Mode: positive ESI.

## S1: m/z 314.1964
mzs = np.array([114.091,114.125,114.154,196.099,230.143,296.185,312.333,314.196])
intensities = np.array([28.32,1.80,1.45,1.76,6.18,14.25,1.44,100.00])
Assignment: The ion is C16H28NO5+. A better scan would help confirm this. Confidence 0.91. RT = 2.1 min

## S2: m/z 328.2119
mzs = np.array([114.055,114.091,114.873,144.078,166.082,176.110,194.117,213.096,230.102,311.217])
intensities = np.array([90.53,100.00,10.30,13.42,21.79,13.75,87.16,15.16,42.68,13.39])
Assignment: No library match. Ranked ion formulas (unconfirmed): C17H30NO5+ (score 0.56, explains 72%). Small ions: 114.055 C5H8NO2+. RT = 2.3 min

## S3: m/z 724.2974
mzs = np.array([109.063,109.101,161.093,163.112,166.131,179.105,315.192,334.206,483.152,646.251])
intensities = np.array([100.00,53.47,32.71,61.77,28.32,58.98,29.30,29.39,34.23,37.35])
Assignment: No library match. No formula scored well. Small ions: 163.112 C11H15O+, 109.101 C8H13+. RT = 3.1 min

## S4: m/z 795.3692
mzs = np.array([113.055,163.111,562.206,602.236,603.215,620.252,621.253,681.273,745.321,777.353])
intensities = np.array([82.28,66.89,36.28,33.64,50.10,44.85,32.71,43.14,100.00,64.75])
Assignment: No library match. No formula scored well. Mass differences fit H2O to 777.353. RT = 3.2 min

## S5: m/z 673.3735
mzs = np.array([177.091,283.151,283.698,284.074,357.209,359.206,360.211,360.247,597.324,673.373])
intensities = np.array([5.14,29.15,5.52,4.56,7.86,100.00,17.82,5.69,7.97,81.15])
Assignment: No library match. Ranked ion formulas (unconfirmed): C34H58O11P+ (score 0.08, explains 89%). RT = 3.7 min

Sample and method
Sample origin: Salinispora arenicola
Mass spectrometer: 6520 Quadrupole Time-of-Flight LC/MS
Preparation in this study: Cultures grown in A1 medium, extracted with ethyl acetate at day 7 and 12; LC-MS on an Agilent 6520 Q-TOF, positive ionization.
This injection: extract: ethyl acetate; strain: CNH_643; setting: isolation site: Sea of Cortez; medium: A1 medium; time: day 7
Title: Salinispora chemotyping project
Tags: salinispora
